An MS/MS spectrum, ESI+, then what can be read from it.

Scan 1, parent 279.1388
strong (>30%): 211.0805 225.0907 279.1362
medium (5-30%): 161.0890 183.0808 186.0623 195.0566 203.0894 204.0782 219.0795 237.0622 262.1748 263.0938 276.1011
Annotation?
Tentative composition C19H19O2+. May be an in-source fragment. Much of the strong signal is not assigned to this ion. tR 166 s.

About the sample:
Instrument: maXis
Sample: run type: blank; method: reverse phase C18, positive ESI, Maxis Impact II
Title: Lululemon clothes study
Accession: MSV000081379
